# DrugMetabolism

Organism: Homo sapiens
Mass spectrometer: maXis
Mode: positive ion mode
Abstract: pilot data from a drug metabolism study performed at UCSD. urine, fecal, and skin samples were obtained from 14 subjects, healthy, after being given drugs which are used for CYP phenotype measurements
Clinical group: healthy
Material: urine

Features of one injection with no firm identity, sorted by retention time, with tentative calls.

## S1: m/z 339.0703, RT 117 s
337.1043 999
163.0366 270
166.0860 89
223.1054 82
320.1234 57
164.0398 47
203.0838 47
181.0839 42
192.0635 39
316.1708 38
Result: Best ion formula, uncertain: C15H15O9+. Some main peaks are unassigned, so the spectrum may be mixed.

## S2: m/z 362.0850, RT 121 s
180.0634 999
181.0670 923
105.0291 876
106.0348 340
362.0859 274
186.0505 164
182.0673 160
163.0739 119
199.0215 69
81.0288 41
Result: Best ion formula, uncertain: C15H17NNaO8+. Another ion of the same compound would help confirm this. Some main peaks are unassigned, so the spectrum may be mixed.

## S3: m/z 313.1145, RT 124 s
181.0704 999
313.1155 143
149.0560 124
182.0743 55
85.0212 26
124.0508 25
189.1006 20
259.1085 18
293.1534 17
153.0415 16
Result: Precursor loses C5H8O4 to 181.0704. Candidate ion formulas, none certain: C12H17N4O6+ 0.17. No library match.

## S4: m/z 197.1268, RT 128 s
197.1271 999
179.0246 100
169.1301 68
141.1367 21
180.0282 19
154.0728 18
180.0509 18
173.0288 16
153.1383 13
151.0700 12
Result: By mass alone: 153.1383 C9H17N2+. No confident formula. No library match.

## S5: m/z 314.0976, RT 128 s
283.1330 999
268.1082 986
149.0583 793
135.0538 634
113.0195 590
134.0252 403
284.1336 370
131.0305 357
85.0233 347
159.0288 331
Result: No confident formula. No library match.

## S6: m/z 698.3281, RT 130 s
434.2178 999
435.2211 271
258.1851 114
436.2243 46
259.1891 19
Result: Candidate ion formulas, none certain: C34H53NO12P+ 0.26. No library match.

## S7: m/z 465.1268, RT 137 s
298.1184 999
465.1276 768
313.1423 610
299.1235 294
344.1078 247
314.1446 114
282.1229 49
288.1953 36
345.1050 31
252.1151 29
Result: Candidate ion formulas, none certain: C20H25N4O5S2+ 0.08. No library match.

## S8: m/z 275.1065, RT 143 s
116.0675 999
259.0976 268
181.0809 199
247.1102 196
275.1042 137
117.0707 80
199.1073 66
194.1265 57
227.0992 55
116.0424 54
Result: The ion is C11H19N2O4S+. A better scan would help confirm this. Some main peaks are unassigned, so the spectrum may be mixed.

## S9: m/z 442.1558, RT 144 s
157.0474 999
249.0961 965 C10H17O7+
203.0911 438 C9H15O5+
175.0582 232 C7H11O5+
203.0579 190 C11H9NO3+•
231.0880 122 C13H13NO3+•
185.0369 94
204.0920 89
250.0998 88
268.0705 79
Result: Best ion formula, uncertain: C16H28NO13+.

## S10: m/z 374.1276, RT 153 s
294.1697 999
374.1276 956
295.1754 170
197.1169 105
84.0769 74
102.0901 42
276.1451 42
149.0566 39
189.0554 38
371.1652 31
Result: Precursor loses SO3 to 294.1697. No confident formula. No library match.

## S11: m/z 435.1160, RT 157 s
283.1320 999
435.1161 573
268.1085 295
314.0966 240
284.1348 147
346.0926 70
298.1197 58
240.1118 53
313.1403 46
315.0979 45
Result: Candidate ion formulas, none certain: C19H23N4O4S2+ 0.12. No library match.

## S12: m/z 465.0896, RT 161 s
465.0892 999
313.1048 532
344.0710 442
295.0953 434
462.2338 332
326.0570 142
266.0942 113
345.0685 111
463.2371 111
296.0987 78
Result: Candidate ion formulas, none certain: C19H21N4O6S2+ 0.20. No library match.

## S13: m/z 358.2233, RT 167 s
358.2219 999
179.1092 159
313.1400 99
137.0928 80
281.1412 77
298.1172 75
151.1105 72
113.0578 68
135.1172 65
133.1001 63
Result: By mass alone: 135.1172 C10H15+, 133.1001 C10H13+. No confident formula. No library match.

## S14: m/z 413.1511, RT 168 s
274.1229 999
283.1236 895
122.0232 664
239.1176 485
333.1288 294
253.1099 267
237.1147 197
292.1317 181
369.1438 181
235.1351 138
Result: Candidate ion formulas, none certain: C22H25N2O4S+ 0.13. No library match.

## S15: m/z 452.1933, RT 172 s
276.1599 999 C16H22NO3+
452.1939 340 C22H30NO9+ (precursor)
277.1605 234
450.1675 65
298.1149 43
313.2189 40
450.2244 40
331.2324 35
344.1994 32
179.1208 27
Result: Best ion formula, uncertain: C22H30NO9+. A better scan would help confirm this.

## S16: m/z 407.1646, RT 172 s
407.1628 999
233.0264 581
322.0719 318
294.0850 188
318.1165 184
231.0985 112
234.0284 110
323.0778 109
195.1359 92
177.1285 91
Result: No confident formula. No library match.

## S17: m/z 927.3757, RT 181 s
464.1929 999
465.1956 318
288.1594 187 C17H22NO3+
203.0704 72 C12H11O3+
466.1967 67
310.1427 35
349.2440 33
468.1574 33
204.0747 28
549.6017 26
Result: C46H59N2O18+; most likely C23H29NO9 as [2M+H]+. No structure assigned. Another ion of the same compound would help confirm this.

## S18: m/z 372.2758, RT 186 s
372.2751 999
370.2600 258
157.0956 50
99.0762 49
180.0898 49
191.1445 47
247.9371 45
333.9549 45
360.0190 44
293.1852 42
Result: No confident formula. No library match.

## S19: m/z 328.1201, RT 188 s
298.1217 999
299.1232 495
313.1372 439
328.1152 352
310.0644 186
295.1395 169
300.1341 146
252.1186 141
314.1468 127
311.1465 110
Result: Best ion formula, uncertain: C13H23NNaO5S+. Another ion of the same compound would help confirm this.

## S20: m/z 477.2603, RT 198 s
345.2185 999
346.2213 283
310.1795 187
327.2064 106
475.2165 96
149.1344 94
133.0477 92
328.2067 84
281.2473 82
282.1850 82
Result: Precursor loses C5H8O4 to 345.2185. No confident formula. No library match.

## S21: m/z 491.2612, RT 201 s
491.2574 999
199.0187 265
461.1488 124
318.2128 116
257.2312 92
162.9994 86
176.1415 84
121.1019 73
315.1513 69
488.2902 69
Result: C25H40NaO8+; most likely C25H40O8 as [M+Na]+. No structure assigned.

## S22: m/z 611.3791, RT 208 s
381.3131 999 C27H41O+
399.3240 643 C27H43O2+
575.3569 630 C33H51O8+
557.3455 418 C33H49O7+
382.3188 304
415.3205 270 C27H43O3+
417.3384 261
255.2139 247
558.3493 232 C33H50O7+•
401.3080 227
Result: Best ion formula, uncertain: C33H55O10+.

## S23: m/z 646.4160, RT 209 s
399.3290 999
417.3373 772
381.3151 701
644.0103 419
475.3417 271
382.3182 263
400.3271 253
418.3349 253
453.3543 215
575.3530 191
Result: The ion is C33H60NO11+.

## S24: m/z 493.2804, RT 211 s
299.2379 999 C21H31O+
317.2472 699 C21H33O2+
318.2542 222 C21H34O2+•
300.2408 209
281.2296 149
475.2794 108
257.2234 78 C19H29+
319.2204 66
189.1261 58 C13H17O+
393.4048 56
Result: C27H41O8+; most likely C27H40O8 as [M+H]+. No structure assigned.

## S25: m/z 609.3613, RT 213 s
433.3309 999 C27H45O4+
415.3189 783 C27H43O3+
397.3116 649
434.3313 341
416.3248 330
379.3064 236 C20H43O6+
398.3132 163
591.3398 105
251.1796 91 C19H23+
548.3033 91
Result: Best ion formula, uncertain: C33H53O10+.

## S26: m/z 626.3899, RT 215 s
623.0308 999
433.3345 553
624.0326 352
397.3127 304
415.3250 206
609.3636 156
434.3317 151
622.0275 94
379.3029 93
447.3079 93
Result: Best ion formula, uncertain: C33H56NO10+. Another ion of the same compound would help confirm this.

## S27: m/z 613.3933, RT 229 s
559.3638 999 C33H51O7+
383.3313 860 C27H43O+
401.3428 817
577.3746 805 C33H53O8+
384.3384 381 C27H44O+•
560.3740 360
365.3167 229
402.3444 220
385.3374 211
578.3760 199
Result: C33H57O10+; most likely C33H56O10 as [M+H]+. No structure assigned. Likely class: Steroids and steroid derivatives.
Possible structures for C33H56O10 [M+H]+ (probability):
- cholestane-3,7,12,25-tetrol-3-glucuronide, CC(CCCC(C)(C)O)C1CCC2C3C(O)CC4CC(OC5OC(C(=O)O)C(O)C(O)C5O)CCC4(C)C3CC(O)C12C, p=0.21
- not listed, p=0.79

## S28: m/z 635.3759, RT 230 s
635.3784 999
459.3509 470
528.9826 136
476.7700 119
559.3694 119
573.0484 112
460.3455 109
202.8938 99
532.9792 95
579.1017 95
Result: Best ion formula, uncertain: C33H56NaO10+. Another ion of the same compound would help confirm this.

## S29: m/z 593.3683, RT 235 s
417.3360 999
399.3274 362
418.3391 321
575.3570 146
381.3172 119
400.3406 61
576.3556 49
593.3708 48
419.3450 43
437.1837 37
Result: Precursor loses H2O to 575.3570, C6H8O6 to 417.3360. No confident formula. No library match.

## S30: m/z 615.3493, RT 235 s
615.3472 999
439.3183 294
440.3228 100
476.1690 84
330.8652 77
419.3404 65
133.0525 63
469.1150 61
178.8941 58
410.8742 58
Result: Best ion formula, uncertain: C33H52NaO9+.

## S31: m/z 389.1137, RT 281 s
223.0602 999 C11H11O5+
299.0638 248 C15H11N2O5+
225.0470 189
281.0573 169
224.0654 131
223.0274 128
355.0783 119
357.0616 119 C21H11NO5+•
282.8857 117
301.0583 111
Result: Best ion formula, uncertain: C22H17N2O5+.
